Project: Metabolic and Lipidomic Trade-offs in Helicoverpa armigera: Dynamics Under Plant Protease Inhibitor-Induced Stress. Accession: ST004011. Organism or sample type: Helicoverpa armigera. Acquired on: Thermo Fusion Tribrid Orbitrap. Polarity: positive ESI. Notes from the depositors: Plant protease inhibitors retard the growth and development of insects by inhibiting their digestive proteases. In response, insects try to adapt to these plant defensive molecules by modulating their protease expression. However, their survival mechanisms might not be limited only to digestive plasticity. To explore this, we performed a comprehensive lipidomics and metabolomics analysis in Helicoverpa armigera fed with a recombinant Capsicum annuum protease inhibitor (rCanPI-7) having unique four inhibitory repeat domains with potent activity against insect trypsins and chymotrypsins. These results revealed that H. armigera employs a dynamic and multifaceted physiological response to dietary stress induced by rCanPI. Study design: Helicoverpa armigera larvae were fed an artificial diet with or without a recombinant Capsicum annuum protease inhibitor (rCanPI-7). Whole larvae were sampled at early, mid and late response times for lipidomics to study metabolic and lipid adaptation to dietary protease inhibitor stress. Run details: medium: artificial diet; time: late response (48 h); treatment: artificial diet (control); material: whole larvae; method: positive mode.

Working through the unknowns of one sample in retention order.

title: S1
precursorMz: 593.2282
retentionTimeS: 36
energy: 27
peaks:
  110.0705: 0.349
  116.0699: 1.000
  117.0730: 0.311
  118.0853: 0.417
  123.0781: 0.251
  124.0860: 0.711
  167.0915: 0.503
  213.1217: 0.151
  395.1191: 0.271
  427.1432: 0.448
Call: By mass alone: 118.0853 C5H12NO2+, 116.0699 C5H10NO2+. Ranked ion formulas (unconfirmed): C23H37N4O14+ (88% of fragment height). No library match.

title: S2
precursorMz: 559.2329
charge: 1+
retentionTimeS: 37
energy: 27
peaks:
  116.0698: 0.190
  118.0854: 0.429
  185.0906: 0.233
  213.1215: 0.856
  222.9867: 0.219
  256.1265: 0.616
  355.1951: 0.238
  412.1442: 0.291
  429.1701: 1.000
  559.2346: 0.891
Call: By mass alone: 118.0854 C5H12NO2+, 116.0698 C5H10NO2+. No confident formula. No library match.

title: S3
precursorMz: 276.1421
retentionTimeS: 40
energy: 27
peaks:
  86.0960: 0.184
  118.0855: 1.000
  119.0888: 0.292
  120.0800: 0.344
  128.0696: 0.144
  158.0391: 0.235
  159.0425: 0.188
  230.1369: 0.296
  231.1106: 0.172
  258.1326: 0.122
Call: Best ion formula, uncertain: C12H22NO6+. This spectrum alone may not be enough to confirm it. The spectrum may be mixed.
Peaks:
- 258.1326 C12H20NO5+ (loss of H2O)
- 230.1369 C11H20NO4+ (loss of CH2O2)
- 159.0425 C10H7O2+
- 128.0696 C6H10NO2+
- 120.0800 C8H10N+
- 118.0855 C5H12NO2+
- 86.0960 C5H12N+

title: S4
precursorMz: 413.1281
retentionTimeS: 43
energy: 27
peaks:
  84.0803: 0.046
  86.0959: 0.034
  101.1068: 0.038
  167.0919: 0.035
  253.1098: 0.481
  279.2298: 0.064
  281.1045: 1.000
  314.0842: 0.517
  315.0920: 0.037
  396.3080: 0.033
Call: Ranked ion formulas (unconfirmed): C20H21N4O4S+ (87% of fragment height). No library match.

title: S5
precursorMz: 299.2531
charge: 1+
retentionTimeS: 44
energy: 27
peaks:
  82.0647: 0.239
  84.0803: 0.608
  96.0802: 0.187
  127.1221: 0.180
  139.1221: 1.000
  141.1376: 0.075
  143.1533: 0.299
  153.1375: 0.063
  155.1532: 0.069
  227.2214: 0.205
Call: By mass alone: 155.1532 C9H19N2+, 143.1533 C8H19N2+, 141.1376 C8H17N2+, 139.1221 C8H15N2+, 127.1221 C7H15N2+, 96.0802 C6H10N+, 84.0803 C5H10N+, 82.0647 C5H8N+. Commonly read as 84.0803 (lysine or pipecolate immonium), though other structures fit. No confident formula. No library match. The spectrum may be mixed.

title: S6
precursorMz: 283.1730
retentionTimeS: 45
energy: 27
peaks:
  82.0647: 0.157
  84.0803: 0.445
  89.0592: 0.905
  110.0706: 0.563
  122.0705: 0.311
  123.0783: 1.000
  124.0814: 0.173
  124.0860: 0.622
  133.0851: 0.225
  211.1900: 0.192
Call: By mass alone: 89.0592 C4H9O2+, 84.0803 C5H10N+, 82.0647 C5H8N+. Commonly read as 89.0592 (polyethylene glycol unit), 84.0803 (lysine or pipecolate immonium), though other structures fit. No confident formula. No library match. The spectrum may be mixed.

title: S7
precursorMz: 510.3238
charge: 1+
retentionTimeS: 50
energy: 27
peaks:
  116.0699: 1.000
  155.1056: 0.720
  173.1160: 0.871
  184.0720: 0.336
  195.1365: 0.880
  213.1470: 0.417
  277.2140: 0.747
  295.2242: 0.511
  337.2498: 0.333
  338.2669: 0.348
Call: By mass alone: 116.0699 C5H10NO2+. Ranked ion formulas (unconfirmed): C31H44NO5+ (100% of fragment height). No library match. The spectrum may be mixed.

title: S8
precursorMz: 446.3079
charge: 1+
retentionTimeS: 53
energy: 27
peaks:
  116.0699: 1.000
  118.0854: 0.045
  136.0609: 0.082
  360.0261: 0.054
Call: By mass alone: 116.0699 C5H10NO2+. Ranked ion formulas (unconfirmed): C23H44NO7+ (72% of fragment height). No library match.

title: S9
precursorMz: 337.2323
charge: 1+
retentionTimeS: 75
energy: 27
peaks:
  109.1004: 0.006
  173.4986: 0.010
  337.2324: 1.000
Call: Best ion formula, uncertain: C18H34NaO4+. Another ion of the same compound would help confirm this.

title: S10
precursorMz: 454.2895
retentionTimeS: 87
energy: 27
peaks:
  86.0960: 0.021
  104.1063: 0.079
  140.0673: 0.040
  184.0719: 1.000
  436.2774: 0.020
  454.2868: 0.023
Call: Tentatively the lipid LPC 13:0 (C21H44NO7P, [M+H]+).
Peaks:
- 454.2868 C21H45NO7P+ (precursor)
- 184.0719 C5H15NO4P+
- 104.1063 C5H14NO+

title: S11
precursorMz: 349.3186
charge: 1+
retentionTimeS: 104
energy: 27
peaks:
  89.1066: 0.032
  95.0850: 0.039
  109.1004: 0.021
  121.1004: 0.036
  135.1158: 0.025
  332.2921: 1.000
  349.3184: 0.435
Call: Tentatively the lipid FA 18:3 amide of putrescine (C22H40N2O, [M+H]+). The spectrum may be mixed.
Peaks:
- 349.3184 C22H41N2O+ (precursor)
- 332.2921 C22H38NO+ (loss of NH3)

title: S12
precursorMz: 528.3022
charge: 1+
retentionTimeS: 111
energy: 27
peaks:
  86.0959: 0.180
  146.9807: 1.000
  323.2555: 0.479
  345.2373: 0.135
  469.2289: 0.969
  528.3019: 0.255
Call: Mass differences fit C3H9N to 469.2289. Ranked ion formulas (unconfirmed): C25H48NNaO7P+ (100% of fragment height). The first would be C25H48NO7P as [M+Na]+. Under C25H48NNaO7P+: fragment formulas: 469.2289 C22H39NaO7P+, 146.9807 C2H5NaO4P+, 86.0959 C5H12N+. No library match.

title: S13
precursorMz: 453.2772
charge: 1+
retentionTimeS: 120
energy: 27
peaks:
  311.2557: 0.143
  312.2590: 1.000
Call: Ion formula C21H43NO7P+; adduct and structure open. The selected precursor is its M+1 isotope peak.

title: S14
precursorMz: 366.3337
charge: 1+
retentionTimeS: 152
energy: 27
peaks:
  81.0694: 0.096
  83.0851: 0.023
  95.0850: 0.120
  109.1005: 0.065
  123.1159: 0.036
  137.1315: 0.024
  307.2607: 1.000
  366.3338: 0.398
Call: Ion C23H44NO2+, likely [M]+ of C23H44NO2; structure open.
Peaks:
- 366.3338 C23H44NO2+ (precursor)
- 307.2607 C20H35O2+ (loss of C3H9N)
- 109.1005 C8H13+
- 95.0850 C7H11+
- 81.0694 C6H9+

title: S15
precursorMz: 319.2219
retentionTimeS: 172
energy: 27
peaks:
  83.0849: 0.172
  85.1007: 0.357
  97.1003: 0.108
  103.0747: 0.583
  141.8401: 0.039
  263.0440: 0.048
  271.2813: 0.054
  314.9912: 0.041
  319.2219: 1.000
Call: Best ion formula, uncertain: C18H32NaO3+. Another ion of the same compound would help confirm this.
Peaks:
- 319.2219 C18H32NaO3+ (precursor)
- 103.0747 C5H11O2+
- 97.1003 C7H13+
- 85.1007 C6H13+
- 83.0849 C6H11+
